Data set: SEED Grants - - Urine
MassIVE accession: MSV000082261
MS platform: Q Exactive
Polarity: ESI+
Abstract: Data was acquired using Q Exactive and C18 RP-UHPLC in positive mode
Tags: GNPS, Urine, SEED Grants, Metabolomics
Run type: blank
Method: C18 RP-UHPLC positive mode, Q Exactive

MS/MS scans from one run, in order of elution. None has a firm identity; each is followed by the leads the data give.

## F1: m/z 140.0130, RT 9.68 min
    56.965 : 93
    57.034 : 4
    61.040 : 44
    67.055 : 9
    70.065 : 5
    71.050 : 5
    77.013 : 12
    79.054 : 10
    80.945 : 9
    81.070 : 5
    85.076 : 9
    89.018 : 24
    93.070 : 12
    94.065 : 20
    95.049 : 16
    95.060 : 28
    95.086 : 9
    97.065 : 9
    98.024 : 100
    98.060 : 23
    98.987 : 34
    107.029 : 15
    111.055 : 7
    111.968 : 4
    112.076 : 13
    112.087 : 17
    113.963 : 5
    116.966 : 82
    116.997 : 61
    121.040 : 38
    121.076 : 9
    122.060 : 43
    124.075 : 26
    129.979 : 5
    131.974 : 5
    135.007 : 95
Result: No formula scored well. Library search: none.

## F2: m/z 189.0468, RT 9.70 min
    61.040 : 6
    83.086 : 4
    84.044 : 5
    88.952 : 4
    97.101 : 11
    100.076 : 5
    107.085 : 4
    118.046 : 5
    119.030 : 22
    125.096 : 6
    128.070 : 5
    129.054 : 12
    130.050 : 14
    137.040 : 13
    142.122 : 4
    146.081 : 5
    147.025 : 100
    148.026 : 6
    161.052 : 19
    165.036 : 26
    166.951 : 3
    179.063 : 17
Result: Precursor loses CO to 161.052. Fragments with one fitting formula: 130.050 C5H8NO3+, 128.070 C6H10NO2+. No formula scored well. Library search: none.

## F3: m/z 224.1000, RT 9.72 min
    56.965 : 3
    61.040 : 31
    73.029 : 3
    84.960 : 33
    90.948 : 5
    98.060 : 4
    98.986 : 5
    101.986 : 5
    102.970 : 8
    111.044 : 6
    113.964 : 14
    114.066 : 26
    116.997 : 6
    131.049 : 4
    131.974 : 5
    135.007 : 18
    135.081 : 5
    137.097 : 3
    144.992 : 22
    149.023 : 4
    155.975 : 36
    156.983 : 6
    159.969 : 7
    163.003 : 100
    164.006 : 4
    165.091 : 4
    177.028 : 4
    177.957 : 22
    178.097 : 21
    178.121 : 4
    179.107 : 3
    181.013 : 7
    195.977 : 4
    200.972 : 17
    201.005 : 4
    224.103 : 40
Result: Fragments with one fitting formula: 114.066 C4H8N3O+, 111.044 C6H7O2+. No formula scored well. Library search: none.

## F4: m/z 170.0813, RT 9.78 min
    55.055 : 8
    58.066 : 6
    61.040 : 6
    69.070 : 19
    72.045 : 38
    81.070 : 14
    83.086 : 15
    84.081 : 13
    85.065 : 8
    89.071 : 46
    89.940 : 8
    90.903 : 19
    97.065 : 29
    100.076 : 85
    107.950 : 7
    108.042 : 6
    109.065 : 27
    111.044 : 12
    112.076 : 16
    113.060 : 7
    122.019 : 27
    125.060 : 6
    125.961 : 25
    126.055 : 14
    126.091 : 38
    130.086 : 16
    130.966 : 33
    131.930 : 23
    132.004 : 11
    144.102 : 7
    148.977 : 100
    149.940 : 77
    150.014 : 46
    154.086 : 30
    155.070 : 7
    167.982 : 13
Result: Composition C8H12NO3+; not identified further. This scan alone may not settle the call. Much of the strong signal is not assigned to this ion.

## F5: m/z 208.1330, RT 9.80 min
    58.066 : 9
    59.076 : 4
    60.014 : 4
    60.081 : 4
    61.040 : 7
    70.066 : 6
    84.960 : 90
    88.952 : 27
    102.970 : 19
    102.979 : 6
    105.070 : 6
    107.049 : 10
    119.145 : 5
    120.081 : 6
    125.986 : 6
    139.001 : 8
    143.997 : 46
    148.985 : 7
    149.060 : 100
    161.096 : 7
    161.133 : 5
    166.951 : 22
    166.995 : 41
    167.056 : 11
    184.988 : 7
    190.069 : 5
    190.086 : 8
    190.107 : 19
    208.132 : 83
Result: Precursor loses C3H9N to 149.060. Fragments with one fitting formula: 161.133 C12H17+, 120.081 C8H10N+, 107.049 C7H7O+, 105.070 C8H9+, 70.066 C4H8N+, 58.066 C3H8N+. No formula scored well. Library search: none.

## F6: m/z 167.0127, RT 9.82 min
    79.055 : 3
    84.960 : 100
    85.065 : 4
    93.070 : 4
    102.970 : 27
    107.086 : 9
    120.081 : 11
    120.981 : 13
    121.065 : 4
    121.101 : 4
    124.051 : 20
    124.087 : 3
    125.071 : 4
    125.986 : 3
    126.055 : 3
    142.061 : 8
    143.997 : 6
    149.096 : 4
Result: Reads as inorganic or metal-containing ion. This scan alone may not settle the call.

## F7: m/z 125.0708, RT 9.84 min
    56.965 : 3
    79.054 : 2
    80.050 : 7 C5H6N+
    81.034 : 4 C5H5O+
    82.065 : 4 C5H8N+
    83.060 : 2 C4H7N2+
    84.044 : 5 C4H6NO+
    84.960 : 38
    95.060 : 2
    96.044 : 3 C5H6NO+
    96.068 : 25
    97.076 : 42 C5H9N2+
    98.060 : 1
    98.079 : 1
    102.970 : 9
    107.060 : 2 C6H7N2+
    108.044 : 18 C6H6NO+
    120.981 : 5
    125.071 : 100 precursor
Result: Likely formula C6H8N2O ([M+H]+, ion C6H9N2O+).

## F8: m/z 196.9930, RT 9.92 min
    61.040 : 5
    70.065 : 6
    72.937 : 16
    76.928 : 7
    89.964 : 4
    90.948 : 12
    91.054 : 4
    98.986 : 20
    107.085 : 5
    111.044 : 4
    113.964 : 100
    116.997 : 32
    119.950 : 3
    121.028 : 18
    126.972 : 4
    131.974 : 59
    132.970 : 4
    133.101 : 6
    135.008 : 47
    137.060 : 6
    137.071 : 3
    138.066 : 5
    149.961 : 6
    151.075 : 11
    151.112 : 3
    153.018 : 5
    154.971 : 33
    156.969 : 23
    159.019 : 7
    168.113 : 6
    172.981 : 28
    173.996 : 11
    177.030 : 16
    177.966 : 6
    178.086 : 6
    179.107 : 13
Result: Reads as inorganic or metal-containing ion.

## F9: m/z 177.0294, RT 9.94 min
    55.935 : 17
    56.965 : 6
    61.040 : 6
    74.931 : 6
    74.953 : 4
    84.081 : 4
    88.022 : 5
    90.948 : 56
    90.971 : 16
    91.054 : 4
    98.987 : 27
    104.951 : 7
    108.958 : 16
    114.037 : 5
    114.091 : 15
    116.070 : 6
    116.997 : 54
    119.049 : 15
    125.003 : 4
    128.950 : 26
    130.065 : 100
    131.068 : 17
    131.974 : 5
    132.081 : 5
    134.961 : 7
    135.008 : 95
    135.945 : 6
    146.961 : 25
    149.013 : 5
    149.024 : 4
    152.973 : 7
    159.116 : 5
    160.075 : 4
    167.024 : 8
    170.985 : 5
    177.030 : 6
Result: No formula scored well. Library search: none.

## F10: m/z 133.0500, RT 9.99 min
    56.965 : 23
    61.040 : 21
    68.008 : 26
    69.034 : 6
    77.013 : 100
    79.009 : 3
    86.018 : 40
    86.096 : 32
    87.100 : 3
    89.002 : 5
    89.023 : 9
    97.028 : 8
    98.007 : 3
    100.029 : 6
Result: Fragments with one fitting formula: 89.023 C3H5O3+, 69.034 C4H5O+. No formula scored well. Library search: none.

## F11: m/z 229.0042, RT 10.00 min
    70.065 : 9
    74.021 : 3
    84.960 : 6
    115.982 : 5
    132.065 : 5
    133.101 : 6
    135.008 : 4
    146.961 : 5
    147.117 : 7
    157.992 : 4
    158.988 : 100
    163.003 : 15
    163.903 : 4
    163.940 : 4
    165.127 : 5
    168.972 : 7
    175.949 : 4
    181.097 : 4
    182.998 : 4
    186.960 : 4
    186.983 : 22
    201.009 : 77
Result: Precursor loses CO to 201.009. No formula scored well. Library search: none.

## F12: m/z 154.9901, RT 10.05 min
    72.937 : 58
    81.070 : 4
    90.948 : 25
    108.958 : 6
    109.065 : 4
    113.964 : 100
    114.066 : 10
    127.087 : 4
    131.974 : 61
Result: Reads as inorganic or metal-containing ion.

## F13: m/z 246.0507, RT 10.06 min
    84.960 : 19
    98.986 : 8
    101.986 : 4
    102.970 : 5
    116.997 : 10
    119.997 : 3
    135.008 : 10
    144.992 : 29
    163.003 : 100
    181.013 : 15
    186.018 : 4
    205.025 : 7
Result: Candidate ion formulas, none certain: C11H8N3O4+ (score 0.17, explains 44%). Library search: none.

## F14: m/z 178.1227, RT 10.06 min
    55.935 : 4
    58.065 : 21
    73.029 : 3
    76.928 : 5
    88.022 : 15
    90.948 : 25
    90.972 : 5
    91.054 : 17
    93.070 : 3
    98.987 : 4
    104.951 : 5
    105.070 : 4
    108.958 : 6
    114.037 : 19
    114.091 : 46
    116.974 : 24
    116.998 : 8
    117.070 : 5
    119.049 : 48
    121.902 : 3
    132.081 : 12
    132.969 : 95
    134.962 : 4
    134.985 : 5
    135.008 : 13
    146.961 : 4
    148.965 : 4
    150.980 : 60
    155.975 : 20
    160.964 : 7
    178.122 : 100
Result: Best ion formula, uncertain: C11H16NO+.

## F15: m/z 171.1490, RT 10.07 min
    55.055 : 10 C4H7+
    58.066 : 7 C3H8N+
    69.070 : 4 C5H9+
    72.045 : 33 C3H6NO+
    72.081 : 3 C4H10N+
    81.070 : 3 C6H9+
    83.049 : 4 C5H7O+
    83.086 : 13 C6H11+
    84.044 : 13 C4H6NO+
    88.953 : 14
    89.071 : 55 C3H9N2O+
    95.013 : 8
    96.068 : 3
    97.065 : 10 C6H9O+
    97.101 : 4 C7H13+
    98.024 : 15
    100.076 : 61 C5H10NO+
    106.963 : 3
    107.086 : 4 C8H11+
    108.042 : 4
    109.101 : 4 C8H13+
    111.044 : 12
    111.080 : 4 C7H11O+
    124.087 : 3
    125.060 : 3
    125.961 : 8
    126.055 : 8
    126.091 : 14 C7H12NO+
    129.979 : 4
    130.050 : 18
    130.086 : 3
    130.966 : 11
    147.025 : 3
    148.977 : 21
    154.086 : 14
    171.149 : 100 precursor
Result: Tentatively 3-Cyclohexyl-1,1-dimethylurea, CN(C)C(=O)NC1CCCCC1 or a related isomer (C9H18N2O, [M+H]+).
Chance of each structure for C9H18N2O [M+H]+: 3-Cyclohexyl-1,1-dimethylurea, CN(C)C(=O)NC1CCCCC1 0.21; none of these 0.79

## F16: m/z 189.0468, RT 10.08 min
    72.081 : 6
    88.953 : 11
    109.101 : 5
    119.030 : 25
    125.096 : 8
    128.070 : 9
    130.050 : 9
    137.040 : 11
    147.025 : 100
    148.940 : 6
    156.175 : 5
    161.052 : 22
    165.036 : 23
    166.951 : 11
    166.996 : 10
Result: Precursor loses CO to 161.052. Fragments with one fitting formula: 130.050 C5H8NO3+. No formula scored well. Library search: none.
